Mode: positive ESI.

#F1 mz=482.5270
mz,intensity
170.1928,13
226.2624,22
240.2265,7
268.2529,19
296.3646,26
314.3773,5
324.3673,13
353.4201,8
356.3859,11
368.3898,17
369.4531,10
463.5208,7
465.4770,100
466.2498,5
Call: Ion formula probably C32H68NO+. A better scan would help confirm this. Much of the strong signal is not assigned to this ion. RT = 63.4 min

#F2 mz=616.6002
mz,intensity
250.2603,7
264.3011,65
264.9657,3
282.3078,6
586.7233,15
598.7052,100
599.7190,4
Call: Ion formula C41H78NO2+; adduct and structure open. A better scan would help confirm this. Much of the strong signal is not assigned to this ion. RT = 63.4 min

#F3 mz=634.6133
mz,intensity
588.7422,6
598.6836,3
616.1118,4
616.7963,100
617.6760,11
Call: Ion formula C41H80NO3+; adduct and structure open. A better scan would help confirm this. Much of the strong signal is not assigned to this ion. RT = 63.5 min

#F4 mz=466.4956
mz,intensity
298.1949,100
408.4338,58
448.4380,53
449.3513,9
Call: Ion formula probably C31H64NO+. RT = 63.5 min

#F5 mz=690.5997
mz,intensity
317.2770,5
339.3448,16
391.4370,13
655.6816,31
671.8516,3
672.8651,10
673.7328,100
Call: Ion formula C43H80NO5+; adduct and structure open. A better scan would help confirm this. Much of the strong signal is not assigned to this ion. RT = 63.6 min

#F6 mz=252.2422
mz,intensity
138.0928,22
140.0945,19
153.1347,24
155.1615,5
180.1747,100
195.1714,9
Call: Ion formula probably C15H30N3+. A better scan would help confirm this. RT = 63.6 min.
Peaks: m/z 180.1747 C12H22N+ (loss of C3H8N2)

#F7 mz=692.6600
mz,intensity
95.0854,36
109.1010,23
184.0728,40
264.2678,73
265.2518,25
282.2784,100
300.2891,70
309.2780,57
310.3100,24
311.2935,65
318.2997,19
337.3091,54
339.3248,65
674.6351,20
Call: Reads as inorganic or metal-containing ion. A better scan would help confirm this. RT = 63.7 min

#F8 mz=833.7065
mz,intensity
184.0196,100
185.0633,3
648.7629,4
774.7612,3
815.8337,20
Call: Ion formula probably C47H98N2O7P+. A better scan would help confirm this. RT = 63.7 min

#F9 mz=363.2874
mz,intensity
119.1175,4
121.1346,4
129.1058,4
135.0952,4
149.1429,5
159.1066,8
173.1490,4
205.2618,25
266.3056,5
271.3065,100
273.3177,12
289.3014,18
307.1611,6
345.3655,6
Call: Ion formula C23H39O3+; adduct and structure open. A better scan would help confirm this. Much of the strong signal is not assigned to this ion. RT = 63.7 min

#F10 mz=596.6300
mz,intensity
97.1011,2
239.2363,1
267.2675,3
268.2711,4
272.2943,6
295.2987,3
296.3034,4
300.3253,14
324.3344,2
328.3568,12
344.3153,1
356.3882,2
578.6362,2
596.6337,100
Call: Fragments with one fitting formula: 97.1011 C7H13+. Ranked ion formulas (unconfirmed): C39H82NO2+ 0.26. RT = 63.9 min

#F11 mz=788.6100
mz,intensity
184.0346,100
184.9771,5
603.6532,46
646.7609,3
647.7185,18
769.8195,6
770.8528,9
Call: Ion formula probably C44H87NO8P+. A better scan would help confirm this. RT = 63.9 min

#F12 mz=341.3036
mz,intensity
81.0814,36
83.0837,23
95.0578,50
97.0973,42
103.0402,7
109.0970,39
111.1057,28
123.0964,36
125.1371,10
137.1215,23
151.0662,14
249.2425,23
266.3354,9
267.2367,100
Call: Ion formula probably C21H41O3+. Much of the strong signal is not assigned to this ion. RT = 63.9 min

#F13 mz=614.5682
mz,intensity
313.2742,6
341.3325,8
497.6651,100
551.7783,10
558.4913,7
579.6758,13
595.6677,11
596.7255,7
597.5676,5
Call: Ion formula probably C37H76NO5+. Much of the strong signal is not assigned to this ion. RT = 63.9 min

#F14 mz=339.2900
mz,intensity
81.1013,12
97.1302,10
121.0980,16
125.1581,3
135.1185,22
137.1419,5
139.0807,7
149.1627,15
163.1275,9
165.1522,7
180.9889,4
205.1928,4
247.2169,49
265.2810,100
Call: Ion formula C21H39O3+; adduct and structure open. A better scan would help confirm this. Much of the strong signal is not assigned to this ion. RT = 64.0 min

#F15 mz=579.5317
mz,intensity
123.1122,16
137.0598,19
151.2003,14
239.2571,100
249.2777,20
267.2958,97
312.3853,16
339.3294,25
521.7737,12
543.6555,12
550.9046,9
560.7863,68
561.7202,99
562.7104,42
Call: Ion formula C37H71O4+; adduct and structure open. A better scan would help confirm this. RT = 64.0 min

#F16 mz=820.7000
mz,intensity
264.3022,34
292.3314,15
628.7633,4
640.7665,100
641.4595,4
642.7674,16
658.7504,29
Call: Ion formula C50H94NO7+; adduct and structure open. A better scan would help confirm this. Much of the strong signal is not assigned to this ion. RT = 64.1 min

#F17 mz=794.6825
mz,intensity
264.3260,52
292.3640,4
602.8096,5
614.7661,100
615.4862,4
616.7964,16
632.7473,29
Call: Ion formula C48H92NO7+; adduct and structure open. A better scan would help confirm this. Much of the strong signal is not assigned to this ion. RT = 64.1 min

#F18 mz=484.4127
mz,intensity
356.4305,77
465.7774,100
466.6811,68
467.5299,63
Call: Ion formula probably C32H54NO2+. A better scan would help confirm this. RT = 64.1 min

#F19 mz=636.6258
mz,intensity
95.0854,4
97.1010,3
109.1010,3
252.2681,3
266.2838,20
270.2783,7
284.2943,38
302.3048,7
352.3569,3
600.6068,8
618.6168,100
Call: A weak lead: Cer 41:1;O2, C41H81NO3, [M+H]+. RT = 64.2 min.
Peaks: m/z 618.6168 C41H80NO2+ (loss of H2O); m/z 600.6068 C41H78NO+ (loss of 2 H2O); m/z 302.3048 C18H40NO2+; m/z 284.2943 C18H38NO+; m/z 270.2783 C17H36NO+; m/z 266.2838 C18H36N+; m/z 95.0854 C7H11+

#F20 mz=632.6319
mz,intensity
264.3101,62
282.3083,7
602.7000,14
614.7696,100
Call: Ion formula C42H82NO2+; adduct and structure open. A better scan would help confirm this. Much of the strong signal is not assigned to this ion. RT = 64.2 min

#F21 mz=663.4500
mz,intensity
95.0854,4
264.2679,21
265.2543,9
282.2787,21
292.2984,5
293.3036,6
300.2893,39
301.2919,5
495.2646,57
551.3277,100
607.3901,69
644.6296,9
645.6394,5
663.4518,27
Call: Likely formula C42H63O4P ([M+H]+, ion C42H64O4P+). A better scan would help confirm this. RT = 64.2 min.
Ranked candidates for C42H63O4P [M+H]+: Tris(2,4-di-tert-butylphenyl)phosphate, CC(C)(C)c1ccc(OP(=O)(Oc2ccc(C(C)(C)C)cc2C(C)(C)C)Oc2ccc(C(C)(C)C)cc2C(C)(C)C)c(C(C)(C)C)c1, p=18%; tris(2,5-ditert-butylphenyl) phosphate, CC(C)(C)c1ccc(C(C)(C)C)c(OP(=O)(Oc2cc(C(C)(C)C)ccc2C(C)(C)C)Oc2cc(C(C)(C)C)ccc2C(C)(C)C)c1, p=4%; none of these, p=78%
Peaks: m/z 663.4518 C42H64O4P+ precursor; m/z 607.3901 C38H56O4P+ (loss of C4H8); m/z 551.3277 C34H48O4P+; m/z 495.2646 C30H40O4P+; m/z 95.0854 C7H11+

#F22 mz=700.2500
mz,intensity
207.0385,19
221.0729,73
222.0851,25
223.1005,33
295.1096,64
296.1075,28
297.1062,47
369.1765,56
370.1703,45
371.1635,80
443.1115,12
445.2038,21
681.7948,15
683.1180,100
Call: Reads as siloxane background ion. A better scan would help confirm this. RT = 64.2 min

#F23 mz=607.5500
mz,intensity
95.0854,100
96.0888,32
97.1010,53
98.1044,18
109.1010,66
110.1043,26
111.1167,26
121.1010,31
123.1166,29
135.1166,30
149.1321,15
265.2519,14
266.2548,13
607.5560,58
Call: Fragments with one fitting formula: 149.1321 C11H17+, 135.1166 C10H15+, 123.1166 C9H15+, 121.1010 C9H13+, 111.1167 C8H15+, 109.1010 C8H13+, 97.1010 C7H13+, 95.0854 C7H11+. RT = 64.2 min

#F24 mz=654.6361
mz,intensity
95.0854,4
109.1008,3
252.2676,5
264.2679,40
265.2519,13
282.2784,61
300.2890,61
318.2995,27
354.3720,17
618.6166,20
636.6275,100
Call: Probably Cer 41:0;O3, C41H83NO4, as [M+H]+. RT = 64.3 min.
Peaks: m/z 636.6275 C41H82NO3+ (loss of H2O); m/z 618.6166 C41H80NO2+ (loss of 2 H2O); m/z 354.3720 C23H48NO+; m/z 318.2995 C18H40NO3+; m/z 300.2890 C18H38NO2+; m/z 282.2784 C18H36NO+; m/z 265.2519 C18H33O+; m/z 264.2679 C18H34N+; m/z 252.2676 C17H34N+

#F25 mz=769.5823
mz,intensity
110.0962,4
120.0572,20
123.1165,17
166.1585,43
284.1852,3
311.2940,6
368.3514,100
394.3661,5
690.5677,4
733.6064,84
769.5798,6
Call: Losses from the precursor: HCl to 733.6064. Fragments with one fitting formula: 166.1585 C11H20N+, 123.1165 C9H15+. RT = 64.3 min

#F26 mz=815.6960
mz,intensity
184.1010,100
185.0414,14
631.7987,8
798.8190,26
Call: Probably SM 42:1;O2, C47H95N2O6P, as [M+H]+. RT = 64.3 min

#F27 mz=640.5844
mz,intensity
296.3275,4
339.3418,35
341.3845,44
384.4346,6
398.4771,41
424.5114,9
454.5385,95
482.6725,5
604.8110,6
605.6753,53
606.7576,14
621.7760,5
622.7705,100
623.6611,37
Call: Ion formula probably C39H78NO5+. Much of the strong signal is not assigned to this ion. RT = 64.3 min

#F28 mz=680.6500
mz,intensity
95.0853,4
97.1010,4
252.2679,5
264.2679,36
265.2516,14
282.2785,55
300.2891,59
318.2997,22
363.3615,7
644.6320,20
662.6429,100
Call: A weak lead: Cer 43:1;O3, C43H85NO4, [M+H]+. RT = 64.3 min.
Peaks: m/z 662.6429 C43H84NO3+ (loss of H2O); m/z 644.6320 C43H82NO2+ (loss of 2 H2O); m/z 363.3615 C25H47O+; m/z 318.2997 C18H40NO3+; m/z 300.2891 C18H38NO2+; m/z 282.2785 C18H36NO+; m/z 265.2516 C18H33O+; m/z 264.2679 C18H34N+; m/z 252.2679 C17H34N+

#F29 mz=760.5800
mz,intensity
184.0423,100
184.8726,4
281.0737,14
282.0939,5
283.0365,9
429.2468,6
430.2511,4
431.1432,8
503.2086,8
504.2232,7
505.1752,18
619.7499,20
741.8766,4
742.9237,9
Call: Ion formula probably C42H83NO8P+. Likely class: Glycerophospholipids. RT = 64.4 min

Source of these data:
Sample origin: Homo sapiens
Acquired on: LTQ Orbitrap Velos
Study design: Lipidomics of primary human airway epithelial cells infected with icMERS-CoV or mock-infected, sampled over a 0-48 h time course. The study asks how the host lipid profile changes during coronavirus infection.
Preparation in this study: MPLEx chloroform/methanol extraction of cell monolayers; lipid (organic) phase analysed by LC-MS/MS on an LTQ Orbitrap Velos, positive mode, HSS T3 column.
Run details: treatment: mock infection; time: 48 h; method: lipidomics LC-MS/MS positive mode, HSS T3 column, LTQ Orbitrap Velos; material: primary human airway epithelial cells
Project: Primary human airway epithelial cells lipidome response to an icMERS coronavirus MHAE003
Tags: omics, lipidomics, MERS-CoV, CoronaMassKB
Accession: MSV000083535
